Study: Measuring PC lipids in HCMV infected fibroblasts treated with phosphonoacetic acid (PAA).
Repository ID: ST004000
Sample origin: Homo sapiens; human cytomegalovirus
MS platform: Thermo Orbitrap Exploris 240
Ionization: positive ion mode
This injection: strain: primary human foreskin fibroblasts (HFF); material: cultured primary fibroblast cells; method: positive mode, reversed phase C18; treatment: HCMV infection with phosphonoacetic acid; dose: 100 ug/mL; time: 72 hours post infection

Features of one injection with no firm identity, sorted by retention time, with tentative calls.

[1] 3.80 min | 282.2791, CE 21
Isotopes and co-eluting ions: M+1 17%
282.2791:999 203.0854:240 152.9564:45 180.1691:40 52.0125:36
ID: Ion formula C18H36NO+; adduct and structure open. This scan alone may not settle the call.

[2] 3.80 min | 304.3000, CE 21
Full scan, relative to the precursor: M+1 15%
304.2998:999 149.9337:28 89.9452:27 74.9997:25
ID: Tentative composition C21H38N+.

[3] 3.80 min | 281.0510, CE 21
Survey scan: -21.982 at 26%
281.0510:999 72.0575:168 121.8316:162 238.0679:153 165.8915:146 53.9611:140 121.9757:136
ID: Likely inorganic or metal-containing ion.

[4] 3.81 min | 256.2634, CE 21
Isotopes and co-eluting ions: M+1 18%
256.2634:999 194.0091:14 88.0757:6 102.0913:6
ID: Likely formula C16H33NO ([M+H]+, ion C16H34NO+).

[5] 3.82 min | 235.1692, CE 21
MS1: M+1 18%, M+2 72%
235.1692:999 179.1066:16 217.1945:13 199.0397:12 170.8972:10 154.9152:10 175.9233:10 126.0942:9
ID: Likely formula C15H22O2 ([M+H]+, ion C15H23O2+).

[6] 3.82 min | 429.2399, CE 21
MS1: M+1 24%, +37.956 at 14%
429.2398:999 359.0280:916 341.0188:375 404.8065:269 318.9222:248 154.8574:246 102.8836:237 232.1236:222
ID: Likely siloxane background ion. This scan alone may not settle the call.

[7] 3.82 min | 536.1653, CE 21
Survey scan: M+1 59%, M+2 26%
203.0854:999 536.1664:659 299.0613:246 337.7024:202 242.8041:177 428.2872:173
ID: Likely siloxane background ion. This scan alone may not settle the call.

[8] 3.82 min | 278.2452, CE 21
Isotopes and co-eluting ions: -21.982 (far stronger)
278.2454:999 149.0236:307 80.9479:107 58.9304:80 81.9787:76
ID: Ion formula C16H33NNaO+; adduct and structure open. This ion alone may not settle the call.

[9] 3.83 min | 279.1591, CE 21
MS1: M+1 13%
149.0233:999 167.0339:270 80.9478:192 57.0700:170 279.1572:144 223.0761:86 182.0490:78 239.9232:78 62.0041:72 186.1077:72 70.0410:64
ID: Tentatively MEHP, CCCCC(CC)COC(=O)c1ccccc1C(=O)O (C16H22O4, [M+H]+).
Annotated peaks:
  279.1572: precursor
  167.0339: C8H7O4+
  149.0233: C8H5O3+
  57.0700: C4H9+
Possible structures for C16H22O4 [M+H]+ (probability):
  64% MEHP, CCCCC(CC)COC(=O)c1ccccc1C(=O)O
  4% Octyl hydrogen phthalate, CCCCCCCCOC(=O)c1ccccc1C(=O)O
  32% other

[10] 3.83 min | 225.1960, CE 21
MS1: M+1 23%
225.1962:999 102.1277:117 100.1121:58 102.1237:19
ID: Likely formula C13H24N2O ([M+H]+, ion C13H25N2O+).
Annotated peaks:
  225.1962: precursor
  102.1277: C6H16N+
  100.1121: C6H14N+

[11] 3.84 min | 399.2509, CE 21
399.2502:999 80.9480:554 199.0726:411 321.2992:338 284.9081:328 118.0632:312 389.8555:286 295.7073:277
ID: Tentative composition C18H40O7P+.

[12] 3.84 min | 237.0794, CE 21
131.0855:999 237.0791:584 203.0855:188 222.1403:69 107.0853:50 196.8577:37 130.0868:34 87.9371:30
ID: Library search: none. Formula candidates: C12H14ClN2O+, score 0.16. The spectrum may be mixed.

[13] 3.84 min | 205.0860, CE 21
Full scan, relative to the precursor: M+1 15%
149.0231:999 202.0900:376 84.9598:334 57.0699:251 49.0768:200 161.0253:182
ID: Tentative composition C12H13O3+.
Annotated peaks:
  149.0231: C8H5O3+
  57.0699: C4H9+
Possible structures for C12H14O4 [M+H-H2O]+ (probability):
  30% Diethyl phthalate, CCOC(=O)c1ccccc1C(=O)OCC
  9% Monobutyl phthalate, CCCCOC(=O)c1ccccc1C(=O)O
  61% other

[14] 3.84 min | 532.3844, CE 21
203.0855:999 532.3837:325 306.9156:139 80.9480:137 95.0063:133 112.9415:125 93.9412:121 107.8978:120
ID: Tentatively CC(C)(C)CC(C)(C)c1ccc(OCCOCCOCCOCCOCCOCCOCCO)cc1 (C28H50O8, [M+NH4]+). This scan alone may not settle the call.
Annotated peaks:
  532.3837: precursor
  203.0855: C16H11+
Possible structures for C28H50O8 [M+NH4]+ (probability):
  62% CC(C)(C)CC(C)(C)c1ccc(OCCOCCOCCOCCOCCOCCOCCO)cc1
  4% CCCCCC(C)(C)c1ccc(OCCOCCOCCOCCOCCOCCOCCO)cc1
  34% other

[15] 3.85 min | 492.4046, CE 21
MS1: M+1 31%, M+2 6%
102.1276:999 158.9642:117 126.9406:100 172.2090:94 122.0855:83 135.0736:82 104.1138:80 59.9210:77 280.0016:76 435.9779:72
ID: [M+H]+ of C30H53NO4; a weak lead is CCCCCCNC(=O)CCC(C)C1CCC2C3C(O)CC4CC(O)CCC4(C)C3CC(O)C12C or something close to it. This scan alone may not settle the call.
Annotated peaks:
  102.1276: C6H16N+
Possible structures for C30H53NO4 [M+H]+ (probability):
  36% CCCCCCNC(=O)CCC(C)C1CCC2C3C(O)CC4CC(O)CCC4(C)C3CC(O)C12C
  5% CCCCCCNC(=O)CCC(C)C1CCC2C3C(O)C(O)C4CC(O)CCC4(C)C3CCC12C (in silico)
  59% other
